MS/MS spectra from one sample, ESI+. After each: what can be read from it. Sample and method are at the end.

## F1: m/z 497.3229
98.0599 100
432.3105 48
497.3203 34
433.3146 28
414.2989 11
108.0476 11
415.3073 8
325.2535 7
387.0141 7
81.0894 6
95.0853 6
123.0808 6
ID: Fragments with one fitting formula: 123.0808 C8H11O+, 98.0599 C5H8NO+, 95.0853 C7H11+. Observed at 243 s.

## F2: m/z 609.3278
180.1017 100 C10H14NO2+
303.1698 42 C17H23N2O3+
484.2479 14 C31H34NO4+ loss of C2H11N3O3
124.0760 7 C7H10NO+
181.1055 6
320.1295 4
439.5166 3
127.0112 3
164.0964 3
153.8533 3
170.9364 3
111.9423 3
78.9260 3
ID: Ion C33H45N4O7+, likely [M+H]+ of C33H44N4O7; structure open. Likely class: Tetrapyrroles and derivatives. Estimated probability 0.85. Observed at 255 s.
Chance of each structure for C33H44N4O7 [M+H]+: CCC1=C(C)C(Cc2[nH]c(Cc3[nH]c(CC4NC(=O)C(C)=C4CCO)c(C)c3CCC(=O)O)c(CCC(=O)O)c2C)NC1=O: 0.30; CC=C1C(=O)NC(Cc2[nH]c(Cc3[nH]c(=CC4NC(=O)C(C)C4CC)c(=CO)c3CCC(=O)O)c(CCC(=O)O)c2C)C1C: 0.04; CCC1C(=O)NC(Cc2[nH]c(Cc3[nH]c(C=C4NC(=O)C(C)C4CC)c(C)c3CCC(=O)O)c(CCC(=O)O)c2C)C1=CO: 0.04; something else: 0.62

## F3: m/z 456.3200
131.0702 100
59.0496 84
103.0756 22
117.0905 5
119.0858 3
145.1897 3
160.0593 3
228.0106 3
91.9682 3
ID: Fragments with one fitting formula: 131.0702 C6H11O3+, 103.0756 C5H11O2+, 59.0496 C3H7O+. Candidate ion formulas, none certain: C27H42N3O3+, score 0.08. Observed at 256 s.

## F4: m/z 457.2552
457.2550 100 C25H38NaO6+ (precursor)
439.2460 27 C25H36NaO5+ loss of H2O
440.2485 4
386.1442 1
166.0862 1
223.1779 1
282.7093 1
115.9677 1
53.9393 1
ID: The ion is C25H38NaO6+. A better scan would help confirm this. Estimated probability 0.93. Observed at 251 s.

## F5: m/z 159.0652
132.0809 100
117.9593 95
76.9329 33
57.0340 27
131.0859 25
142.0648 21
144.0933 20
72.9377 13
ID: Tentative composition C7H11O4+. A better scan would help confirm this. Observed at 223 s.

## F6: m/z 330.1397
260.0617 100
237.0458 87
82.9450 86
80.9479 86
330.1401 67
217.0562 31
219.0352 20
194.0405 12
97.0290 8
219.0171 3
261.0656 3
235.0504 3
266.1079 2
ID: The ion is C12H20N5O6+. Another ion of the same compound would help confirm this. Some main peaks are unassigned, so the spectrum may be mixed. Observed at 240 s.

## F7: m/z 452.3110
452.3121 100 C24H42N3O5+ (precursor)
110.0712 70 C5H8N3+
156.0770 37 C6H10N3O2+
406.3059 9 C23H40N3O3+ loss of CH2O2
269.0467 7
210.2087 6
ID: Ion C24H42N3O5+, likely [M+H]+ of C24H41N3O5; structure open. Estimated probability 0.75. Observed at 242 s.
Chance of each structure for C24H41N3O5 [M+H]+: O=C(O)CCCCCCCCCCCCCCCCC(=O)NC(Cc1cnc[nH]1)C(=O)O (in silico): 0.10; something else: 0.90

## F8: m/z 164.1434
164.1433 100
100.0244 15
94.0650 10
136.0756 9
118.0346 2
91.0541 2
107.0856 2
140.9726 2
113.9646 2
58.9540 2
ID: Tentative composition C11H18N+. A better scan would help confirm this. Observed at 222 s.

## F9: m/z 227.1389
157.0607 100 C6H9N2O3+ from *C1(CC)C(=O)NC(=O)NC1=O
97.0284 14 C5H5O2+ loss of C6H14N2O
129.0656 11 C5H9N2O2+ loss of C6H10O
114.0550 8 C5H8NO2+ loss of C6H11NO
227.1389 7 C11H19N2O3+ (precursor)
86.0601 5 C4H8NO+ loss of C7H11NO2
158.0644 4
69.0338 4
132.0652 3
ID: [M+H]+ of C11H18N2O3, probably pentobarbital, CCCC(C)C1(CC)C(=O)NC(=O)NC1=O. Likely class: Azolidines. Estimated probability 0.74. Observed at 247 s.
Chance of each structure for C11H18N2O3 [M+H]+: pentobarbital, CCCC(C)C1(CC)C(=O)NC(=O)NC1=O: 0.74; something else: 0.26

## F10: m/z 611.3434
180.1018 100 C10H14NO2+
303.1702 44 C17H23N2O3+
181.1048 11
304.1715 8
124.0757 5 C7H10NO+
435.9903 2
351.9619 2
490.9158 2
140.1400 2
93.9348 2
ID: Tentative composition C33H47N4O7+. Likely class: Tetrapyrroles and derivatives. Estimated probability 0.88. Observed at 250 s.

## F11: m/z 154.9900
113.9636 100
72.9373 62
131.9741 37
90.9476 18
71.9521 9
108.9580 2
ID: Likely inorganic or metal-containing ion. Estimated probability 0.80. Observed at 231 s.

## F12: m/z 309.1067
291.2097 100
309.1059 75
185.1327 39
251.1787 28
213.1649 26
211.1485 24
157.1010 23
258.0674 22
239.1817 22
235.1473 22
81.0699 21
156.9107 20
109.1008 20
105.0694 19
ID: Fragments with one fitting formula: 157.1010 C12H13+, 109.1008 C8H13+, 105.0694 C8H9+, 81.0699 C6H9+. Observed at 241 s.

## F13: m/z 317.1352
317.1355 100 C16H22NaO5+ (precursor)
299.1245 47 C16H20NaO4+ loss of H2O
257.1293 4
285.1217 3
198.0956 2
309.1237 2
71.0257 2
266.2579 2
ID: The ion is C16H22NaO5+. A better scan would help confirm this. Estimated probability 0.91. Observed at 249 s.

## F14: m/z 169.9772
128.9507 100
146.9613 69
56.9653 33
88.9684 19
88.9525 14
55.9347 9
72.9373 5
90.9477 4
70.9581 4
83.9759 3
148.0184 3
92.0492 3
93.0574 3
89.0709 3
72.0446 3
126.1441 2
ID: Likely inorganic or metal-containing ion. Estimated probability 0.80. Observed at 236 s.

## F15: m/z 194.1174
194.1173 100 C11H16NO2+ (precursor)
135.0438 59 C8H7O2+ loss of C3H9N
71.9521 18
58.0656 17 C3H8N+ loss of C8H8O2
130.9888 7
112.9781 6
111.9681 6
112.9666 2
129.9790 2
136.0473 2
189.0432 2
171.0323 2
107.0494 2
ID: Ion C11H16NO2+, likely [M]+ of C11H16NO2; structure open. Estimated probability 0.81. Observed at 223 s.
Chance of each structure for C11H16NO2 [M]+: (4-carboxyphenyl)methyl-trimethylazanium, C[N+](C)(C)Cc1ccc(C(=O)O)cc1: 0.48; (3-carboxyphenyl)methyl-trimethylazanium, C[N+](C)(C)Cc1cccc(C(=O)O)c1: 0.03; something else: 0.49

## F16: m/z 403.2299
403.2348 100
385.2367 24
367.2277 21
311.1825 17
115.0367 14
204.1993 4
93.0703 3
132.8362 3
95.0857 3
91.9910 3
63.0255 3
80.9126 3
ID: Fragments with one fitting formula: 95.0857 C7H11+, 93.0703 C7H9+. Observed at 248 s.

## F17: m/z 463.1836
463.1833 100 C24H28N2NaO6+ (precursor)
126.0218 18
208.0637 4 C13H8N2O+•
147.1165 4 C11H15+
233.1862 4
90.0411 4
159.1167 4 C12H15+
309.9583 4
98.0157 3
77.8985 3
ID: [M+Na]+ of C24H28N2O6; best candidate, uncertain: Diferuloyl putrescine, COc1cc(C=CC(=O)NCCCCNC(=O)C=Cc2ccc(O)c(OC)c2)ccc1O. Likely class: Cinnamic acids and derivatives. Another ion of the same compound would help confirm this. Estimated probability 0.52. Observed at 227 s.

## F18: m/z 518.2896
518.2903 100 C27H45NNaO5S+ (precursor)
454.2913 10 C26H41NNaO4+ loss of CH4OS
495.7914 2
120.0415 2 C5H7NNaO+
166.1973 2
175.0867 2
ID: Tentative composition C27H45NNaO5S+. A better scan would help confirm this. Estimated probability 0.79. Observed at 243 s.

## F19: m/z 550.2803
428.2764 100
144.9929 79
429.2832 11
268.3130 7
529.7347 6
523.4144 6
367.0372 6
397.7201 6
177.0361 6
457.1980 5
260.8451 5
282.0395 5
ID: Candidate ion formulas, none certain: C27H45NNaO7S+, score 0.20. Observed at 250 s.

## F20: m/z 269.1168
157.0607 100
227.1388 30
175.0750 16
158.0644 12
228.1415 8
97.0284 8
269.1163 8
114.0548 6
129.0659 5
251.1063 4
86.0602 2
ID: The ion is C17H17O3+. A better scan would help confirm this. Some main peaks are unassigned, so the spectrum may be mixed. Observed at 247 s.

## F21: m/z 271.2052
271.2048 100 C19H27O+ (precursor)
253.1953 14 C19H25+ loss of H2O
145.1023 10
260.3174 8
207.8699 7
197.1318 6 C15H17+ loss of C4H10O
93.0700 6 C7H9+ loss of C12H18O
ID: The ion is C19H27O+. Estimated probability 0.99. Observed at 223 s.
Chance of each structure: Dehydroepiandrosterone, CC12CCC3C(CC=C4CC(O)CCC43C)C1CCC2=O as [M+H-H2O]+: 0.30; CC12CCC3C(=CC=C4CCCCC43C)C1CCC2=O as [M+H]+: 0.09; CC12CCC(O)CC1=CC=C1C2=CCC2(C)CCCC12 as [M+H]+: 0.09; Androsta-3,5-dien-17-one, CC12CCC3C(CC=C4C=CCCC43C)C1CCC2=O as [M+H]+: 0.07; something else: 0.45

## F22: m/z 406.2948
406.2948 100 C24H40NO4+ (precursor)
388.2843 33 C24H38NO3+ loss of H2O
353.2452 3
389.2872 2
370.2764 2
81.0700 2 C6H9+
95.0857 2 C7H11+
145.1016 2 C11H13+
133.1014 2 C10H13+
163.1103 1
225.0387 1
135.1171 1 C10H15+
173.1300 1
67.0461 1
ID: Ion C24H40NO4+, likely [M+H]+ of C24H39NO4; structure open. Estimated probability 0.86. Observed at 233 s.
Chance of each structure for C24H39NO4 [M+H]+: CC(CCC(=O)O)C1CCC2C3NC(=O)CC4CC(O)CCC4(C)C3CCC12C: 0.14; CC(CCC(=O)O)C1CCC2C3C(=NO)CC4CC(O)CCC4(C)C3CCC12C: 0.10; CC(CCC(=O)O)C1CCC2C3CCC4CC(O)CCC4(C)C3CC(=O)NC12C: 0.04; something else: 0.72

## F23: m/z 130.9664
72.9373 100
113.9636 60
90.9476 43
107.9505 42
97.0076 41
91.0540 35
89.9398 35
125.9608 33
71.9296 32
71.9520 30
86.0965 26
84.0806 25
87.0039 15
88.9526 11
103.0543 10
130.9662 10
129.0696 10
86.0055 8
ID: Reads as iron adduct ion (FeC2H5NO2+). Estimated probability 0.97. Observed at 227 s.

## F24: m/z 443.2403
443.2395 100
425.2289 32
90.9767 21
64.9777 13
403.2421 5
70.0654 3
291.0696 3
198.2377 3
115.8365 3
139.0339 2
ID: Losses from the precursor: H2O to 425.2289. Fragments with one fitting formula: 70.0654 C4H8N+. Observed at 238 s.

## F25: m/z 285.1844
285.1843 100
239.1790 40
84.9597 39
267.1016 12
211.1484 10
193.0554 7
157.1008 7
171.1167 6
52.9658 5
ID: Tentative composition C19H25O2+. Observed at 235 s.

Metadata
Organism: Rattus norvegicus
MS platform: Q Exactive
Extract: 50% MeOH
Method: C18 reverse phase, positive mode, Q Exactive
Setting: site NY
Material: cecum
Study: CMI - SEED - Cecum Metabolomics
Tags: rat, cecum, SEED, CMI
MassIVE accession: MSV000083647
